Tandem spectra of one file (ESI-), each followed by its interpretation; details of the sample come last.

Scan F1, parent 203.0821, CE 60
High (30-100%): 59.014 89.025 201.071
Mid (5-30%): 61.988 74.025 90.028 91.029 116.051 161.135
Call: Low-mass fragments fit 116.051 C8H6N-, 74.025 C2H4NO2-, 59.014 C2H3O2-. No formula scored well. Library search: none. The spectrum may be mixed. Retention time: 2.9 min.

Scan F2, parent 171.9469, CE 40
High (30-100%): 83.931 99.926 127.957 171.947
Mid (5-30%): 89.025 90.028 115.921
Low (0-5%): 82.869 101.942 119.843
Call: Likely inorganic or metal-containing ion. Retention time: 2.8 min.

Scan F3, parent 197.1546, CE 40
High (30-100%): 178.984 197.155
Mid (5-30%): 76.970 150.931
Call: The ion is C12H21O2-. Retention time: 2.9 min.

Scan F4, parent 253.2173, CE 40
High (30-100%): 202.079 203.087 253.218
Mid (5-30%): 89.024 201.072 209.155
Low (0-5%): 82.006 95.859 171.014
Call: Ion C16H29O2-, likely [M-H]- of C16H30O2; structure open. Much of the strong signal is not assigned to this ion. The spectrum may be mixed. Retention time: 2.9 min.

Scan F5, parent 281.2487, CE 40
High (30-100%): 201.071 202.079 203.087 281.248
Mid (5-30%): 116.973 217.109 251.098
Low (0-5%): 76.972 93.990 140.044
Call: The ion is C18H33O2-. Much of the strong signal is not assigned to this ion. Retention time: 3.0 min.

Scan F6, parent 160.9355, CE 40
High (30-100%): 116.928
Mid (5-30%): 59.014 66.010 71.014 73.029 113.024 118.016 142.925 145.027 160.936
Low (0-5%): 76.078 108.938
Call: Likely inorganic or metal-containing ion. The spectrum may be mixed. Retention time: 3.0 min.

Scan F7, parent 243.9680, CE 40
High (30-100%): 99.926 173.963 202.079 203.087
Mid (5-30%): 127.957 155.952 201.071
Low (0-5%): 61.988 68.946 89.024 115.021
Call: Likely metal adduct ion. Retention time: 2.9 min.

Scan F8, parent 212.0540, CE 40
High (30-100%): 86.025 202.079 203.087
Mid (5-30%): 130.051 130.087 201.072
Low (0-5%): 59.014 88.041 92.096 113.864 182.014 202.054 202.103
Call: The ion is C7H11NNaO5-. This ion alone may not settle the call. Much of the strong signal is not assigned to this ion. Retention time: 2.9 min.

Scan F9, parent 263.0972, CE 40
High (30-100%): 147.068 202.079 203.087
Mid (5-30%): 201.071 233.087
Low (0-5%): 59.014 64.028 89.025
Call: Mass differences fit CH2O to 233.087. Low-mass fragments fit 147.068 C7H7N4-. No formula scored well. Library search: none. Retention time: 2.8 min.

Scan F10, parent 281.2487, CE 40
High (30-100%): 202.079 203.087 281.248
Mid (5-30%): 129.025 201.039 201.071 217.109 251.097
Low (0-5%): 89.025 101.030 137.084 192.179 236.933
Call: The ion is C18H33O2-. Much of the strong signal is not assigned to this ion. The spectrum may be mixed. Retention time: 2.9 min.

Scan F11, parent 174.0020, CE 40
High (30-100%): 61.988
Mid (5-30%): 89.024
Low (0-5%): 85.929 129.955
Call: Likely inorganic or metal-containing ion. A better scan would help confirm this. Retention time: 2.9 min.

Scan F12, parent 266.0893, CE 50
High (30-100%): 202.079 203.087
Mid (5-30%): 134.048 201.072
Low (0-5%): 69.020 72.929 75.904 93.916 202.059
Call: Ion formula probably C10H12N5O4-. Much of the strong signal is not assigned to this ion. Retention time: 2.9 min.

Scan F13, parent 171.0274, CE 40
High (30-100%): 89.024 [C3H5O3- (loss of C2H3NaO2)]
Mid (5-30%): 129.005
Low (0-5%): 59.014 66.010 72.993 87.009
Call: Ion C5H8NaO5-, likely [M-H+HCOONa]- of C4H8O3; structure open. This ion alone may not settle the call. Retention time: 2.8 min.

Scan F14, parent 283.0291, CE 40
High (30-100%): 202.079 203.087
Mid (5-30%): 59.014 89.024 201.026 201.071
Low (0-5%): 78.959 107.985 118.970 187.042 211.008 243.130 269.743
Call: Low-mass fragments fit 89.024 C3H5O3-, 59.014 C2H3O2-. No formula scored well. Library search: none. The spectrum may be mixed. Retention time: 2.9 min.

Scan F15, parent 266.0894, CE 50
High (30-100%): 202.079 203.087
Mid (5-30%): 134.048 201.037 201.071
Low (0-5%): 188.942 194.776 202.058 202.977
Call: Ion formula probably C10H12N5O4-. Much of the strong signal is not assigned to this ion. Retention time: 2.8 min.

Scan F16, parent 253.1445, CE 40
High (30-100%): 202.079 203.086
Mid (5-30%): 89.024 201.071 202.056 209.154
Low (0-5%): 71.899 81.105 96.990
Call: Low-mass fragments fit 89.024 C3H5O3-. No formula scored well. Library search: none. The spectrum may be mixed. Retention time: 2.9 min.

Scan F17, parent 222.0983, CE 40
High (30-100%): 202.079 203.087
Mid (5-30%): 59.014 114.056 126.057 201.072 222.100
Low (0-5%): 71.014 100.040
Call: Ion formula probably C8H16NO6-. This spectrum alone may not be enough to confirm it. Much of the strong signal is not assigned to this ion. Retention time: 2.9 min.

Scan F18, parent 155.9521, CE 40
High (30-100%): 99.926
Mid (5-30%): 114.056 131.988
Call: Likely inorganic or metal-containing ion. A better scan would help confirm this. Retention time: 2.9 min.

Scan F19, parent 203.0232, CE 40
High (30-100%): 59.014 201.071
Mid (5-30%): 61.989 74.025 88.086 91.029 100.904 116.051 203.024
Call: Low-mass fragments fit 74.025 C2H4NO2-, 59.014 C2H3O2-. No formula scored well. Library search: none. The spectrum may be mixed. Retention time: 2.8 min.

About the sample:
Instrument: Thermo Orbitrap Exploris 120
This injection: run type: pooled QC; chromatography: HILIC; Atlantis Premier BEH Z-HILIC Column (2.1 × 100 mm, 1.7 μm); material: Tumor cells
Project: Metabolic Flux Analysis of Glycolysis and the Pentose Phosphate Pathway Using U-¹³C-Glucose Stable Isotope Tracing in Wild-type and sgTIGAR HT-29 Cl.16E Cells
